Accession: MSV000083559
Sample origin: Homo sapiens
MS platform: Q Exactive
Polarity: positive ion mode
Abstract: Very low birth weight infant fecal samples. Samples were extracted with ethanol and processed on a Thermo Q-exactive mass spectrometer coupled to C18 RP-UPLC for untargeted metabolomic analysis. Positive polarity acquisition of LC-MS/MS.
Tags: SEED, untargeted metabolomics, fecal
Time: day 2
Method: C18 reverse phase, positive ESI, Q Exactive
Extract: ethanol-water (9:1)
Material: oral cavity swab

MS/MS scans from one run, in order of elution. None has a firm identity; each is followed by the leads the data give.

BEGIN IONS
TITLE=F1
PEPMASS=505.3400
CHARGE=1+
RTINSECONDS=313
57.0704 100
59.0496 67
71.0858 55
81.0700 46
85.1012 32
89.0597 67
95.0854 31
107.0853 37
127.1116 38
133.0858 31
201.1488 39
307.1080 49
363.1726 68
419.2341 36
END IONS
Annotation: Low-mass fragments fit 107.0853 C8H11+, 95.0854 C7H11+, 89.0597 C4H9O2+, 85.1012 C6H13+, 81.0700 C6H9+, 71.0858 C5H11+, 59.0496 C3H7O+, 57.0704 C4H9+. Possible markers: 89.0597 (polyethylene glycol unit).

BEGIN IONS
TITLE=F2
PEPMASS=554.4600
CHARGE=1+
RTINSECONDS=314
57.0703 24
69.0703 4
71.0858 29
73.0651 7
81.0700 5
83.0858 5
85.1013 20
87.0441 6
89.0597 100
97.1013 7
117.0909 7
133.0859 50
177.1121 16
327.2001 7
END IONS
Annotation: [M+NH4]+ of C29H60O8; a weak lead is CCCCCCCCCCCCCCCOCCOCCOCCOCCOCCOCCOCCO or something close to it.
Peak assignments: 57.0703 C4H9+; 69.0703 C5H9+; 71.0858 C5H11+; 73.0651 C4H9O+; 81.0700 C6H9+; 83.0858 C6H11+; 85.1013 C6H13+; 87.0441 C4H7O2+; 97.1013 C7H13+; 117.0909 C6H13O2+; 327.2001 C14H31O8+
Candidates for C29H60O8 [M+NH4]+, with the chance of each: CCCCCCCCCCCCCCCOCCOCCOCCOCCOCCOCCOCCO 0.64; other 0.36

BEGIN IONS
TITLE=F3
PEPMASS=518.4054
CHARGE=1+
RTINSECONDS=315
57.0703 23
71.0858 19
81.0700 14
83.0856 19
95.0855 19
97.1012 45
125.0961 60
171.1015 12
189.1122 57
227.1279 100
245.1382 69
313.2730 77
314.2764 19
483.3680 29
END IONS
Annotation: Tentative composition C28H56NO7+.
Peak assignments: 57.0703 C4H9+; 71.0858 C5H11+; 81.0700 C6H9+; 83.0856 C6H11+; 95.0855 C7H11+; 97.1012 C7H13+; 171.1015 C9H15O3+; 189.1122 C9H17O4+; 227.1279 C12H19O4+; 245.1382 C12H21O5+; 313.2730 C19H37O3+; 483.3680 C28H51O6+ (H2O + NH3 lost)

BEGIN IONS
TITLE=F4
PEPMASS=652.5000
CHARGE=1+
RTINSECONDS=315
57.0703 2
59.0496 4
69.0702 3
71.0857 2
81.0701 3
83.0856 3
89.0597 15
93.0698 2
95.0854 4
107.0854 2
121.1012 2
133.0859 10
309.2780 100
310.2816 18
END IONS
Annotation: [M+NH4]+ of C34H66O10; a weak lead is CCCCCCCCC=CCCCCCCCC(=O)OCCOCCOCCOCCOCCOCCOCCOCCO or something close to it.
Peak assignments: 59.0496 C3H7O+; 309.2780 C20H37O2+
Candidates for C34H66O10 [M+NH4]+, with the chance of each: CCCCCCCCC=CCCCCCCCC(=O)OCCOCCOCCOCCOCCOCCOCCOCCO 0.59; other 0.41

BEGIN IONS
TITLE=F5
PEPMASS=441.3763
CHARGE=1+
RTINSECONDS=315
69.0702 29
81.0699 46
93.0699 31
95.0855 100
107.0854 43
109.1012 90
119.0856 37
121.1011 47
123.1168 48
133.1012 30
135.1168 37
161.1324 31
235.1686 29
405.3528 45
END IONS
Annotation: Ion C30H49O2+, likely [M+H]+ of C30H48O2; structure open.
Peak assignments: 69.0702 C5H9+; 81.0699 C6H9+; 93.0699 C7H9+; 95.0855 C7H11+; 107.0854 C8H11+; 109.1012 C8H13+; 119.0856 C9H11+; 123.1168 C9H15+; 135.1168 C10H15+; 161.1324 C12H17+; 235.1686 C15H23O2+; 405.3528 C30H45+ (2 H2O lost)
Candidates for C30H48O2 [M+H]+, with the chance of each: allobetulone, CC1(C)CCC23CCC4(C)C(CCC5C6(C)CCC(=O)C(C)(C)C6CCC54C)C2C1OC3 0.08; Canophyllal, CC1C(=O)CCC2C1(C)CCC1C2(C)CCC2(C)C3CC(C)(C)CCC3(C=O)CCC12C 0.06; other 0.86

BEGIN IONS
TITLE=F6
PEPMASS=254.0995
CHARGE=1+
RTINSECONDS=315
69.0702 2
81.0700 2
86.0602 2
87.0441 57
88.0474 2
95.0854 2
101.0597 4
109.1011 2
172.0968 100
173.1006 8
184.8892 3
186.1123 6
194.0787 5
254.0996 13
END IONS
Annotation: Tentatively 2-[acetyl(2-acetyloxyethyl)amino]ethyl acetate, CC(=O)OCCN(CCOC(C)=O)C(C)=O (C10H17NO5, [M+Na]+).
Peak assignments: 87.0441 C4H7O2+ (C6H10NNaO3 lost); 101.0597 C5H9O2+ (C5H8NNaO3 lost); 172.0968 C8H14NO3+ (C2H3NaO2 lost); 186.1123 C9H16NO3+ (CHNaO2 lost); 194.0787 C8H13NNaO3+ (C2H4O2 lost); 254.0996 C10H17NNaO5+ precursor
Candidates for C10H17NO5 [M+Na]+, with the chance of each: 2-[acetyl(2-acetyloxyethyl)amino]ethyl acetate, CC(=O)OCCN(CCOC(C)=O)C(C)=O 0.64; other 0.36

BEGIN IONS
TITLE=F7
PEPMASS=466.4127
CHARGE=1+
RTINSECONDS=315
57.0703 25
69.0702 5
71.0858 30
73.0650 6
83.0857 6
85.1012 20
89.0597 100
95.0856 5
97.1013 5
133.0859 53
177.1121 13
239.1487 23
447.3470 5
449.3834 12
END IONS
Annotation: [M+NH4]+ of C25H52O6; a weak lead is CCCCCCCCCCCCCCCOCCOCCOCCOCCOCCO or something close to it. Likely class: Organooxygen compounds.
Peak assignments: 57.0703 C4H9+; 69.0702 C5H9+; 71.0858 C5H11+; 73.0650 C4H9O+; 83.0857 C6H11+; 85.1012 C6H13+; 95.0856 C7H11+; 97.1013 C7H13+; 239.1487 C10H23O6+; 449.3834 C25H53O6+ (NH3 lost)
Candidates for C25H52O6 [M+NH4]+, with the chance of each: CCCCCCCCCCCCCCCOCCOCCOCCOCCOCCO 0.54; other 0.46

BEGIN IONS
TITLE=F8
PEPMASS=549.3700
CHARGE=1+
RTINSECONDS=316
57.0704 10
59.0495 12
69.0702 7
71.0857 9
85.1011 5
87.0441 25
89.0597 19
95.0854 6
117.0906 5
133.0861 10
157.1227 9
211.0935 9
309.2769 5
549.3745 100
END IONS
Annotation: Low-mass fragments fit 95.0854 C7H11+, 89.0597 C4H9O2+, 87.0441 C4H7O2+, 85.1011 C6H13+, 71.0857 C5H11+, 69.0702 C5H9+, 59.0495 C3H7O+, 57.0704 C4H9+. Possible markers: 89.0597 (polyethylene glycol unit).

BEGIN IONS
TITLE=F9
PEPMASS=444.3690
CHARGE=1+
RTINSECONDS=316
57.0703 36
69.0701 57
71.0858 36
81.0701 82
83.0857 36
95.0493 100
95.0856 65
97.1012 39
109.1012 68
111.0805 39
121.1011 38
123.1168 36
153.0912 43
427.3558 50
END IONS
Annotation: Candidate ion formulas, none certain: C25H50NO5+ (95% of fragment height). If C25H50NO5+: assigned ions: 153.0912 C9H13O2+, 123.1168 C9H15+, 111.0805 C7H11O+, 109.1012 C8H13+, 97.1012 C7H13+, 95.0856 C7H11+, 95.0493 C6H7O+, 83.0857 C6H11+, 81.0701 C6H9+, 71.0858 C5H11+, 69.0701 C5H9+, 57.0703 C4H9+. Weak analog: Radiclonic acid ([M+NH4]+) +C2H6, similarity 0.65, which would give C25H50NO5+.

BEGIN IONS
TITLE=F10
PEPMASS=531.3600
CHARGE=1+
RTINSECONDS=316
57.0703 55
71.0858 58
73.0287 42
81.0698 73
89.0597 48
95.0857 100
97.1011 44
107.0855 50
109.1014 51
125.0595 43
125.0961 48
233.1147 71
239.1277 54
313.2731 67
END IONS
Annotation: Low-mass fragments fit 109.1014 C8H13+, 107.0855 C8H11+, 97.1011 C7H13+, 95.0857 C7H11+, 89.0597 C4H9O2+, 81.0698 C6H9+, 73.0287 C3H5O2+, 71.0858 C5H11+, 57.0703 C4H9+. Possible markers: 89.0597 (polyethylene glycol unit).

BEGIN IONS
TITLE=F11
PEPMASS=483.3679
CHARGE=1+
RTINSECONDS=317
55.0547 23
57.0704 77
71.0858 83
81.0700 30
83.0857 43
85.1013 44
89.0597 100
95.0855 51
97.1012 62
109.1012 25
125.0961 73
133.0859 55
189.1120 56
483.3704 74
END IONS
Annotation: Tentative composition C28H51O6+. Possibly formed in the source.
Peak assignments: 55.0547 C4H7+; 57.0704 C4H9+; 71.0858 C5H11+; 81.0700 C6H9+; 83.0857 C6H11+; 85.1013 C6H13+; 95.0855 C7H11+; 97.1012 C7H13+; 109.1012 C8H13+; 189.1120 C9H17O4+; 483.3704 C28H51O6+ precursor

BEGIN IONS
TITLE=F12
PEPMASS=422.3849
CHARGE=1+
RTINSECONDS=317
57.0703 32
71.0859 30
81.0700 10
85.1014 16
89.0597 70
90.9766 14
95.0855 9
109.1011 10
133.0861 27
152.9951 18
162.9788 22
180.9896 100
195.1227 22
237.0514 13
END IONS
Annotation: Ion C23H52NO5+, likely [M+NH4]+ of C23H48O5; structure open. This scan alone may not settle the call.
Peak assignments: 57.0703 C4H9+; 71.0859 C5H11+; 81.0700 C6H9+; 85.1014 C6H13+; 95.0855 C7H11+; 109.1011 C8H13+; 195.1227 C8H19O5+
Candidates for C23H48O5 [M+NH4]+, with the chance of each: 2-[2-[2-(2-pentadecoxyethoxy)ethoxy]ethoxy]ethanol, CCCCCCCCCCCCCCCOCCOCCOCCOCCO 0.43; other 0.57

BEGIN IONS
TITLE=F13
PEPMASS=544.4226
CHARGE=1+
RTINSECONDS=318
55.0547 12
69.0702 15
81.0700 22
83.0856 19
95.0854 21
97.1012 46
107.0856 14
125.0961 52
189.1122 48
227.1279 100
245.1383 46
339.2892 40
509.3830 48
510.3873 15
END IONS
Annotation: Tentative composition C30H58NO7+.
Peak assignments: 55.0547 C4H7+; 69.0702 C5H9+; 81.0700 C6H9+; 83.0856 C6H11+; 95.0854 C7H11+; 97.1012 C7H13+; 107.0856 C8H11+; 189.1122 C9H17O4+; 227.1279 C12H19O4+; 245.1383 C12H21O5+; 339.2892 C21H39O3+; 509.3830 C30H53O6+ (H2O + NH3 lost)

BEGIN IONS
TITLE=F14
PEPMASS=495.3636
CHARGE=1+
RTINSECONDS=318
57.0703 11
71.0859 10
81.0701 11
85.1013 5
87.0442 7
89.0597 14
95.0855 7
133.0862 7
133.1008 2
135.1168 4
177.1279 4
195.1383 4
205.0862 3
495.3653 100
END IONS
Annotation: Tentative composition C27H52NaO6+.
Peak assignments: 57.0703 C4H9+; 71.0859 C5H11+; 81.0701 C6H9+; 85.1013 C6H13+; 87.0442 C4H7O2+; 95.0855 C7H11+; 135.1168 C10H15+; 177.1279 C12H17O+; 195.1383 C12H19O2+; 495.3653 C27H52NaO6+ precursor

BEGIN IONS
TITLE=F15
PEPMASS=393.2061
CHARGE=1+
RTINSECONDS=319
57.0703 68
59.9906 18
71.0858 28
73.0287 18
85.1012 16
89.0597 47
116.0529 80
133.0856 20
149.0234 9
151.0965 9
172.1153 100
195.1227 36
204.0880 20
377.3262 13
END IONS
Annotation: Tentative composition C16H34NaO9+. Another ion of the same compound would help confirm this.
Peak assignments: 57.0703 C4H9+; 71.0858 C5H11+; 73.0287 C3H5O2+; 85.1012 C6H13+; 89.0597 C4H9O2+; 149.0234 C8H5O3+; 151.0965 C6H15O4+; 195.1227 C8H19O5+ (C8H15NaO4 lost)

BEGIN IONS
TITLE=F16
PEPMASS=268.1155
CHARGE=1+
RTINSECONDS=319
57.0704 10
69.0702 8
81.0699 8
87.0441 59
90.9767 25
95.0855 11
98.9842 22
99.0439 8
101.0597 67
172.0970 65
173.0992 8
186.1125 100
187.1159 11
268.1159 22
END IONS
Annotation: Ion C11H19NNaO5+, likely [M+Na]+ of C11H19NO5; structure open. Another ion of the same compound would help confirm this.
Peak assignments: 57.0704 C4H9+; 69.0702 C5H9+ (C6H10NNaO5 lost); 81.0699 C6H9+ (C5H10NNaO5 lost); 87.0441 C4H7O2+ (C7H12NNaO3 lost); 95.0855 C7H11+ (C4H8NNaO5 lost); 99.0439 C5H7O2+ (C6H12NNaO3 lost); 101.0597 C5H9O2+ (C6H10NNaO3 lost); 172.0970 C8H14NO3+ (C3H5NaO2 lost); 186.1125 C9H16NO3+ (C2H3NaO2 lost); 268.1159 C11H19NNaO5+ precursor

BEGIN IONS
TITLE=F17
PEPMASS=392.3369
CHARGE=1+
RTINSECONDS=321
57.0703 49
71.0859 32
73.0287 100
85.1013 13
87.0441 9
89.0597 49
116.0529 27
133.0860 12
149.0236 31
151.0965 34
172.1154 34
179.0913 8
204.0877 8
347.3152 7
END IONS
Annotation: Ion C21H46NO5+, likely [M+NH4]+ of C21H42O5; structure open.
Peak assignments: 57.0703 C4H9+; 71.0859 C5H11+; 73.0287 C3H5O2+; 85.1013 C6H13+; 87.0441 C4H7O2+; 151.0965 C6H15O4+; 179.0913 C7H15O5+; 347.3152 C20H43O4+ (CH3NO lost)
Candidates for C21H42O5 [M+NH4]+, with the chance of each: CCCCCCCCCCCCCCOCCOCCOCCOC=O (in silico) 0.17; other 0.83

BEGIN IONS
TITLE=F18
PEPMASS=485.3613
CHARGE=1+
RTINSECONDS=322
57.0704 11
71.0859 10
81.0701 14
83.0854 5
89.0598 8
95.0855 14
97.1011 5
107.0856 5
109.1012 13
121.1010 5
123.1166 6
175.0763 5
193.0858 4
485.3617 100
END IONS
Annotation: Tentative composition C31H49O4+.
Peak assignments: 57.0704 C4H9+; 71.0859 C5H11+; 81.0701 C6H9+; 83.0854 C6H11+; 95.0855 C7H11+; 97.1011 C7H13+; 107.0856 C8H11+; 109.1012 C8H13+; 123.1166 C9H15+; 175.0763 C11H11O2+; 193.0858 C11H13O3+; 485.3617 C31H49O4+ precursor

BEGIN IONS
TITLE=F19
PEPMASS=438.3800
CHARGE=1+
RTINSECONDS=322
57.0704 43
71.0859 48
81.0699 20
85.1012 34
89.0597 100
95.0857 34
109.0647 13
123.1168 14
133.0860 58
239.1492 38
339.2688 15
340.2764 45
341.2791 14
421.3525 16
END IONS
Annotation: Ion C23H52NO6+, likely [M+NH4]+ of C23H48O6; structure open. This scan alone may not settle the call.
Peak assignments: 57.0704 C4H9+; 71.0859 C5H11+; 81.0699 C6H9+; 85.1012 C6H13+; 95.0857 C7H11+; 109.0647 C7H9O+; 123.1168 C9H15+; 239.1492 C10H23O6+ (C13H29N lost); 421.3525 C23H49O6+ (NH3 lost)
Candidates for C23H48O6 [M+NH4]+, with the chance of each: 2-[2-[2-[2-(2-tridecoxyethoxy)ethoxy]ethoxy]ethoxy]ethanol, CCCCCCCCCCCCCOCCOCCOCCOCCOCCO 0.30; other 0.70

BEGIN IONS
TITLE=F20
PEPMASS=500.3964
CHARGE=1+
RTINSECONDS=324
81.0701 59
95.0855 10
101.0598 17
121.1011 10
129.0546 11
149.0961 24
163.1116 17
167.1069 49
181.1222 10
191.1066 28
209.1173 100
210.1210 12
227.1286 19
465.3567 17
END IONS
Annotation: Ion C28H54NO6+, likely [M+NH4]+ of C28H50O6; structure open. This scan alone may not settle the call.
Peak assignments: 81.0701 C6H9+; 95.0855 C7H11+; 101.0598 C5H9O2+; 129.0546 C6H9O3+; 163.1116 C11H15O+; 167.1069 C10H15O2+; 181.1222 C11H17O2+; 191.1066 C12H15O2+; 209.1173 C12H17O3+; 227.1286 C12H19O4+; 465.3567 C28H49O5+ (H2O + NH3 lost)

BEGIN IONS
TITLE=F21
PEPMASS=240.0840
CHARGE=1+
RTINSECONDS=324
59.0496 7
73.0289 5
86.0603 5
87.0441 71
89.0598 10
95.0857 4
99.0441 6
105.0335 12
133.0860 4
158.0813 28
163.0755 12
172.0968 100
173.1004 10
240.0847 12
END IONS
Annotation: Ion C9H15NNaO5+, likely [M+Na]+ of C9H15NO5; structure open. Another ion of the same compound would help confirm this.
Peak assignments: 59.0496 C3H7O+ (C6H8NNaO4 lost); 73.0289 C3H5O2+ (C6H10NNaO3 lost); 86.0603 C4H8NO+ (C5H7NaO4 lost); 87.0441 C4H7O2+ (C5H8NNaO3 lost); 89.0598 C4H9O2+ (C5H6NNaO3 lost); 95.0857 C7H11+ (C2H4NNaO5 lost); 99.0441 C5H7O2+ (C4H8NNaO3 lost); 105.0335 C7H5O+ (C2H10NNaO4 lost); 158.0813 C7H12NO3+ (C2H3NaO2 lost); 172.0968 C8H14NO3+ (CHNaO2 lost); 240.0847 C9H15NNaO5+ precursor

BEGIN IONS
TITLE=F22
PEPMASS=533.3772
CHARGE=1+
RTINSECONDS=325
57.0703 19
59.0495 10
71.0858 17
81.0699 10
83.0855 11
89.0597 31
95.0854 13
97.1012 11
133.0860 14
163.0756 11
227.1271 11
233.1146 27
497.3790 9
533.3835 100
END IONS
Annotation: Ion C30H54NaO6+, likely [M+Na]+ of C30H54O6; structure open. This scan alone may not settle the call.
Peak assignments: 57.0703 C4H9+; 59.0495 C3H7O+; 71.0858 C5H11+; 81.0699 C6H9+; 83.0855 C6H11+; 95.0854 C7H11+; 97.1012 C7H13+; 163.0756 C10H11O2+; 233.1146 C12H18NaO3+; 533.3835 C30H54NaO6+ precursor

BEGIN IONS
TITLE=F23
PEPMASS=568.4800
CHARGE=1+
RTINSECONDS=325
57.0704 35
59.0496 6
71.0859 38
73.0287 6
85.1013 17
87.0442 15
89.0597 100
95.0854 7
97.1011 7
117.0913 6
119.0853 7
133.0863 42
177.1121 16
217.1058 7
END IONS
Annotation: [M+NH4]+ of C30H62O8; a weak lead is CCCCCCCCCCCCCCCCOCCOCCOCCOCCOCCOCCOCCO or something close to it.
Peak assignments: 57.0704 C4H9+; 59.0496 C3H7O+; 71.0859 C5H11+; 73.0287 C3H5O2+; 85.1013 C6H13+; 87.0442 C4H7O2+; 95.0854 C7H11+; 97.1011 C7H13+; 117.0913 C6H13O2+; 119.0853 C9H11+; 217.1058 C10H17O5+
Candidates for C30H62O8 [M+NH4]+, with the chance of each: CCCCCCCCCCCCCCCCOCCOCCOCCOCCOCCOCCOCCO 0.56; other 0.44

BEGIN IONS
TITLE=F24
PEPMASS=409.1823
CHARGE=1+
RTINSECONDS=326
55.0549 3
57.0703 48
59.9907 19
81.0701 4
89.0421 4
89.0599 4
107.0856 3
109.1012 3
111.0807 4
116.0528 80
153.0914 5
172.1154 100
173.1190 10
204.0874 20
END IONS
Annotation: Tentative composition C19H30NaO8+. The call may need more than this one scan. Some main peaks are unassigned, so the spectrum may be mixed.

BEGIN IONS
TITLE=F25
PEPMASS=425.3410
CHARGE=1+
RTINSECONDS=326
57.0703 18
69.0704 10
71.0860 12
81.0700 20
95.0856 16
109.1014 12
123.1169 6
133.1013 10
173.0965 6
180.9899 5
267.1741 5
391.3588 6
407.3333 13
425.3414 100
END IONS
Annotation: Tentative composition C29H45O2+.
Peak assignments: 57.0703 C4H9+; 69.0704 C5H9+; 71.0860 C5H11+; 81.0700 C6H9+; 95.0856 C7H11+; 109.1014 C8H13+; 123.1169 C9H15+; 173.0965 C12H13O+; 267.1741 C19H23O+ (C10H22O lost); 407.3333 C29H43O+ (H2O lost); 425.3414 C29H45O2+ precursor

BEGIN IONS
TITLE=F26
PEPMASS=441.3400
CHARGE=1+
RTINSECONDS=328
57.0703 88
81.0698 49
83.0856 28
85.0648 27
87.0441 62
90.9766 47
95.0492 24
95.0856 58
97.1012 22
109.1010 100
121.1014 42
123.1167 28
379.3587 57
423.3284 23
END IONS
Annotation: Losses from the precursor: H2O to 423.3284. Candidate ion formulas, none certain: C26H49O3S+ (94% of fragment height). If C26H49O3S+: peaks explained: 423.3284 C26H47O2S+, 379.3587 C25H47O2+, 123.1167 C9H15+, 109.1010 C8H13+, 97.1012 C7H13+, 95.0856 C7H11+, 95.0492 C6H7O+, 87.0441 C4H7O2+, 85.0648 C5H9O+, 83.0856 C6H11+, 81.0698 C6H9+, 57.0703 C4H9+.

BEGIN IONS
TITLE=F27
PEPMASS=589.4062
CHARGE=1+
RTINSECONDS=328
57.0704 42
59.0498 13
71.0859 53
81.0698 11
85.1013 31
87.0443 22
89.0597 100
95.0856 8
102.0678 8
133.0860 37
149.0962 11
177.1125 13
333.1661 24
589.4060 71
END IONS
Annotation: Ion C33H58NaO7+, likely [M+Na]+ of C33H58O7; structure open. Another ion of the same compound would help confirm this.
Peak assignments: 57.0704 C4H9+; 59.0498 C3H7O+; 71.0859 C5H11+; 81.0698 C6H9+; 85.1013 C6H13+; 87.0443 C4H7O2+; 95.0856 C7H11+; 333.1661 C17H26NaO5+; 589.4060 C33H58NaO7+ precursor

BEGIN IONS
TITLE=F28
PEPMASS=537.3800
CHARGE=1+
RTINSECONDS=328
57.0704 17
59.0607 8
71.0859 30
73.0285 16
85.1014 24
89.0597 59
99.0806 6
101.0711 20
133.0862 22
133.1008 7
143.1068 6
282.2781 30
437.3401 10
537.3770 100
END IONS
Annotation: Tentative composition C29H54NaO7+.
Peak assignments: 57.0704 C4H9+; 71.0859 C5H11+; 73.0285 C3H5O2+; 85.1014 C6H13+; 99.0806 C6H11O+; 143.1068 C8H15O2+; 537.3770 C29H54NaO7+ precursor

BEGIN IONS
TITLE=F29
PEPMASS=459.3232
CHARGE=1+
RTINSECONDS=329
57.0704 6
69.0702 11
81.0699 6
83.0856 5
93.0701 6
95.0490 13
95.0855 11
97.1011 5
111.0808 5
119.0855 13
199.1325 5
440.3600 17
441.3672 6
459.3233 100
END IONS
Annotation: Low-mass fragments fit 119.0855 C9H11+, 97.1011 C7H13+, 95.0855 C7H11+, 93.0701 C7H9+, 83.0856 C6H11+, 81.0699 C6H9+, 69.0702 C5H9+, 57.0704 C4H9+.
